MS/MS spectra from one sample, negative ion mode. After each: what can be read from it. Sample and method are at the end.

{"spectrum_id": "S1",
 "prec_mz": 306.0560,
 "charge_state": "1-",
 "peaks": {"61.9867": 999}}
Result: Reads as inorganic or metal-containing ion. A better scan would help confirm this. RT 269 s. Collision energy 35.

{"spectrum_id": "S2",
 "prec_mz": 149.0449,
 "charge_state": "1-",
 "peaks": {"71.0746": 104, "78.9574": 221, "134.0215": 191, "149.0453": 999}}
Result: Best ion formula, uncertain: C5H9O5-. RT 195 s. Collision energy 35.

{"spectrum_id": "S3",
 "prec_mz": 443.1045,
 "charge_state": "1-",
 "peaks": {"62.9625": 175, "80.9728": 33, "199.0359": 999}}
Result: Tentative formulas, best first: C16H29O8P2S- (score 0.14, explains 67%). RT 332 s. Collision energy 35.

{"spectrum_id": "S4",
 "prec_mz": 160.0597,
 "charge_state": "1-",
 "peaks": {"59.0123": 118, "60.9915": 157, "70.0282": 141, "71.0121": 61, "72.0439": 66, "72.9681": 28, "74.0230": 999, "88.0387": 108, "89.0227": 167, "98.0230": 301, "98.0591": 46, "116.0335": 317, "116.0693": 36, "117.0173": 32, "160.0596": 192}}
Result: Likely N-acetyl-threonine, CC(=O)NC(C(=O)O)C(C)O (C6H11NO4, [M-H]-). Some main peaks are unassigned, so the spectrum may be mixed. RT 221 s. Collision energy 35.

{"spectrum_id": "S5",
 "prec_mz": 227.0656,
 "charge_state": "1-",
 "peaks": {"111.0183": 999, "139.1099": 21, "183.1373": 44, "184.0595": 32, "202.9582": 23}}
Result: Best ion formula, uncertain: C9H11N2O5-. A better scan would help confirm this. The spectrum may be mixed. RT 195 s. Collision energy 35.

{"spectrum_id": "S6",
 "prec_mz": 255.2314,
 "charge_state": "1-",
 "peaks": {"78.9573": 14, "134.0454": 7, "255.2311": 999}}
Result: Ion C16H31O2-, likely [M-H]- of C16H32O2; structure open. RT 125 s. Collision energy 35.

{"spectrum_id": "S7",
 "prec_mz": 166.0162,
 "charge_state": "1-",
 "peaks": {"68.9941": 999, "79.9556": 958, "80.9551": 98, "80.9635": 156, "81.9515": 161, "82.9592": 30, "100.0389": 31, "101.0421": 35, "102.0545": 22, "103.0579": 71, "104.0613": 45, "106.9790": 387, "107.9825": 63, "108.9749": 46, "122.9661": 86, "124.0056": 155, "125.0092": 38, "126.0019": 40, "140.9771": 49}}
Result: Reads as inorganic or metal-containing ion. RT 214 s. Collision energy 35.

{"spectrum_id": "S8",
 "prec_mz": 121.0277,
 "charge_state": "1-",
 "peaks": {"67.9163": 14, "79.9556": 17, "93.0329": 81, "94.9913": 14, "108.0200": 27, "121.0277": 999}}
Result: Neutral losses: CO to 93.0329. Fragments with one fitting formula: 108.0200 C4H2N3O-. RT 211 s. Collision energy 35.

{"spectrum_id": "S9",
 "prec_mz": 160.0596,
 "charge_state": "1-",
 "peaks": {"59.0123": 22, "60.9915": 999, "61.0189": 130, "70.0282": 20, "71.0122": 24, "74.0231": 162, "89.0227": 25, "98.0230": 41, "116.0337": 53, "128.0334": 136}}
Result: The ion is C6H10NO4-. A better scan would help confirm this. Some main peaks are unassigned, so the spectrum may be mixed. The spectrum may be mixed. RT 272 s. Collision energy 35.

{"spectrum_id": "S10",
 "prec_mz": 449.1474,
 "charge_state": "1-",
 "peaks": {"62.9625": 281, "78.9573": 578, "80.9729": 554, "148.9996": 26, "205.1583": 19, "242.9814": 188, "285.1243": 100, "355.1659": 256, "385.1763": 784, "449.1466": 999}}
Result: Ion C19H31O8P2-, likely [M-H]- of C19H32O8P2; structure open. RT 95 s. Collision energy 35.

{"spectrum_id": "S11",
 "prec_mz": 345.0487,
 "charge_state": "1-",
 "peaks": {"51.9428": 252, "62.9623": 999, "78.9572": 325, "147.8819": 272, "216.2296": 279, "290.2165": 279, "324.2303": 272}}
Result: Reads as inorganic or metal-containing ion. RT 122 s. Collision energy 35.

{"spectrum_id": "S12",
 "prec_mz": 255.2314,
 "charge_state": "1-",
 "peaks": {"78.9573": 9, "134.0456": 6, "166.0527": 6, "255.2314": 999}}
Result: Best ion formula, uncertain: C16H31O2-. RT 150 s. Collision energy 35.

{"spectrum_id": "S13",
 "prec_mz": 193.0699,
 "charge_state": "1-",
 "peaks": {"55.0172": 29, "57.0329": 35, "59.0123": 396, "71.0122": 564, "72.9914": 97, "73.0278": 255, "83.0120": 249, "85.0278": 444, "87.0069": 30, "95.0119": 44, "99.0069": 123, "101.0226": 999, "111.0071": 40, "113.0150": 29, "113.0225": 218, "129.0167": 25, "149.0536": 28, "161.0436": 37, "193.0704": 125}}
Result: Best ion formula, uncertain: C7H13O6-. The call may need more than this one scan. Some main peaks are unassigned, so the spectrum may be mixed. RT 288 s. Collision energy 35.

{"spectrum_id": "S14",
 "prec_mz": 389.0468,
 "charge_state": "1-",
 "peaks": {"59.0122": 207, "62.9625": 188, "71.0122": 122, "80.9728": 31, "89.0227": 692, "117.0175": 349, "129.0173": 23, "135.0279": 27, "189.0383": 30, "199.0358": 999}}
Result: Not annotated. RT 313 s. Collision energy 35.

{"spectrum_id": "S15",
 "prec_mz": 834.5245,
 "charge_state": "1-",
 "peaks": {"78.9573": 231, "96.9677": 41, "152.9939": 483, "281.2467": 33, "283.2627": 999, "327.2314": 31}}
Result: Best ion formula, uncertain: C46H77NO10P-. The call may need more than this one scan. RT 84 s. Collision energy 35.
Assigned peaks: 283.2627 C18H35O2-

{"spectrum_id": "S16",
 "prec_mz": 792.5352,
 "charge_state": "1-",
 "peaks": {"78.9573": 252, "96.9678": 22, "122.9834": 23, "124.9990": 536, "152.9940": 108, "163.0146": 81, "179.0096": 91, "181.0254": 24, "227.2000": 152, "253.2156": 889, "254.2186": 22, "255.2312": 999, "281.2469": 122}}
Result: [M-H]- of C41H80NO11P; a weak lead is CCCCCCCCCCCCCCCC(=O)OCC(COP(=O)(O)OCCNC(=O)OCCOC)OC(=O)CCCCCCCCCCCCCCC or something close to it. RT 87 s. Collision energy 35.
Chance of each structure for C41H80NO11P [M-H]-: CCCCCCCCCCCCCCCC(=O)OCC(COP(=O)(O)OCCNC(=O)OCCOC)OC(=O)CCCCCCCCCCCCCCC: 0.51; other: 0.49
Assigned peaks: 281.2469 C18H33O2-; 255.2312 C16H31O2-; 253.2156 C16H29O2-; 227.2000 C14H27O2-

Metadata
Organism: Mus musculus
Mass spectrometer: Thermo Q Exactive Orbitrap
Run details: material: fetal brain; time: embryonic day 15; treatment: 13C-glucose infusion of dam for 3 hours; genotype: wild type dam; health: normal pregnancy (euglycemic); chromatography: HILIC; SeQuant ZIC-HILIC (150 x 2.1mm,5um)
Study: Atlas of fetal metabolism during mid-to-late gestation and diabetic pregnancy!
